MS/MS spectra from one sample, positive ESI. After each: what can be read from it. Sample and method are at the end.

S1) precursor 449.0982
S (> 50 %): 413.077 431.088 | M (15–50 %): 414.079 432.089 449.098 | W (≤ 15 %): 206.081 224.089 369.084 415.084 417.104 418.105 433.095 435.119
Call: Losses from the precursor: H2O to 431.088, 2 H2O to 413.077. Ranked ion formulas (unconfirmed): C23H17N2O8+ (score 0.33, explains 81%). Observed at 199 s.

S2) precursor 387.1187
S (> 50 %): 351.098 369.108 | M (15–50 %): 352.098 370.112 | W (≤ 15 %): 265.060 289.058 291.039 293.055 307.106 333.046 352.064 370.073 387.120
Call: Losses from the precursor: H2O to 369.108, 2 H2O to 351.098. Ranked ion formulas (unconfirmed): C19H19N2O7+ (score 0.87, explains 81%); C16H25ClNaO7+ (score 0.09, explains 85%). Top candidate: [M+H]+ of C19H18N2O7. Assuming C19H19N2O7+: fragments: 369.108 C19H17N2O6+, 351.098 C19H15N2O5+, 307.106 C18H15N2O3+, 293.055 C16H9N2O4+, 289.058 C17H9N2O3+, 265.060 C15H9N2O3+. Observed at 64 s.

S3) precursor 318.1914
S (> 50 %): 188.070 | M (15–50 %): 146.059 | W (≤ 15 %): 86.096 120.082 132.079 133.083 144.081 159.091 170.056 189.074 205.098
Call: Low-mass fragments fit 86.096 C5H12N+. Observed at 207 s.

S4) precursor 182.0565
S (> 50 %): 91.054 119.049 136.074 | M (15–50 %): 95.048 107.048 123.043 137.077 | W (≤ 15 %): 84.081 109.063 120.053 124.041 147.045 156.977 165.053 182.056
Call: Low-mass fragments fit 91.054 C7H7+, 84.081 C5H10N+. Possible markers: 91.054 (benzyl or tropylium). Observed at 15 s.

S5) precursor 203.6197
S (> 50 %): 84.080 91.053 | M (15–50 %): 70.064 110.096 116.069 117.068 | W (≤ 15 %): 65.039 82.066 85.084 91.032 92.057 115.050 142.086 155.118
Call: Not annotated. Observed at 123 s.

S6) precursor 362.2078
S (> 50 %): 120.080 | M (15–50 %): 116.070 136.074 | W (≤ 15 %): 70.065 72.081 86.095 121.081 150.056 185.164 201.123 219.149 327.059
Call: [M+H]+ of C19H27N3O4; a weak lead is Phe-Val-Pro, CC(C)C(NC(=O)C(N)Cc1ccccc1)C(=O)N1CCCC1C(=O)O or something close to it. Class: Carboxylic acids and derivatives. Observed at 164 s.
Possible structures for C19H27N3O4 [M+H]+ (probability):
Phe-Val-Pro, CC(C)C(NC(=O)C(N)Cc1ccccc1)C(=O)N1CCCC1C(=O)O 0.61
none of these 0.39
Peak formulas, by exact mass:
70.065 = C4H8N+
72.081 = C4H10N+
86.095 = C5H12N+
116.070 = C5H10NO2+
120.080 = C8H10N+
136.074 = C8H10NO+
185.164 = C10H21N2O+
201.123 = C9H17N2O3+
219.149 = C13H19N2O+

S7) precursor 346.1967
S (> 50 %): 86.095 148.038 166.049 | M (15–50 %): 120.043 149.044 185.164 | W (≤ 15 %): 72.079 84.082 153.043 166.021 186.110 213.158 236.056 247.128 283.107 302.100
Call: Low-mass fragments fit 86.095 C5H12N+, 84.082 C5H10N+, 72.079 C4H10N+. Possible markers: 86.095 (leucine or isoleucine immonium). Observed at 35 s.

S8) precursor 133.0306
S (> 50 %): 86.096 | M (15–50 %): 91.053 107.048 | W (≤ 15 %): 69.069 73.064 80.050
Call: Low-mass fragments fit 69.069 C5H9+. Observed at 20 s.

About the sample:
Sample origin: Homo sapiens
Mass spectrometer: impact
Clinical group: ulcerative colitis
Treatment: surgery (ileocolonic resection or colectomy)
Material: feces
Data set: SEED Grants - IBD Fecal
Keywords: GNPS, IBD, Fecal, Metabolomics
